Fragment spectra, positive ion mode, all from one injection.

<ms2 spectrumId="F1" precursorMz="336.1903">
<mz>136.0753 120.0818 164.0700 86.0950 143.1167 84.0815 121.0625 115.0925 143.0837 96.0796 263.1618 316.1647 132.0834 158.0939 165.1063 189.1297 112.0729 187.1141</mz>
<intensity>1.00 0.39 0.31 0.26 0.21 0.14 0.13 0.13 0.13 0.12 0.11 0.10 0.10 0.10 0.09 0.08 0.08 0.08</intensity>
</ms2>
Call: Tentative composition C17H26N3O4+. (p = 0.54). RT 226 s.
Structure candidates for C17H25N3O4 [M+H]+, most likely first: Gly-Leu-Phe, CC(C)CC(NC(=O)CN)C(=O)NC(Cc1ccccc1)C(=O)O: 0.10; Leu-Gly-Phe, CC(C)CC(N)C(=O)NCC(=O)NC(Cc1ccccc1)C(=O)O: 0.07; CC(C)CC(N)C(=O)NC(Cc1ccc(O)cc1)C(=O)NCC=O: 0.05; something else: 0.78
Assigned peaks: 263.1618 C14H21N3O2+•; 164.0700 C9H10NO2+; 143.1167 C7H15N2O+; 136.0753 C8H10NO+; 121.0625 C6H7N3+•; 84.0815 C5H10N+

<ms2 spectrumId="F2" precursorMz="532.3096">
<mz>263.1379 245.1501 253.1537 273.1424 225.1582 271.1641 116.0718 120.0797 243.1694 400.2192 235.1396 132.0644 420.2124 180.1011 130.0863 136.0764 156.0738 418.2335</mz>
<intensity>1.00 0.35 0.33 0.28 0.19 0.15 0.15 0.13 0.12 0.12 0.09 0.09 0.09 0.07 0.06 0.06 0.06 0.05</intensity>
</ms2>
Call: By mass alone: 136.0764 C8H10NO+, 132.0644 C5H10NO3+, 130.0863 C6H12NO2+. No confident formula. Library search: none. RT 227 s.

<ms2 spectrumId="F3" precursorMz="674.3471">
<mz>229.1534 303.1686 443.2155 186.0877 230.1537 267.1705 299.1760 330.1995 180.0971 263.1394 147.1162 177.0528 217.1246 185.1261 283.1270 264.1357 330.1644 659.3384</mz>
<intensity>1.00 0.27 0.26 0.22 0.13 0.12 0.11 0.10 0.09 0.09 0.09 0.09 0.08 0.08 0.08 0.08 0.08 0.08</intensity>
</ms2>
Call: By mass alone: 147.1162 C11H15+. No confident formula. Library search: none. RT 230 s.

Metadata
Species: Mus musculus
Acquired on: maXis
Preparation in this study: Fecal extracts analysed by LC-MS/MS on a maXis qTOF instrument; solvent blanks were run between samples.
Time: before antibiotics
Method: maXis qTOF, LC-MS/MS
Material: feces
Treatment: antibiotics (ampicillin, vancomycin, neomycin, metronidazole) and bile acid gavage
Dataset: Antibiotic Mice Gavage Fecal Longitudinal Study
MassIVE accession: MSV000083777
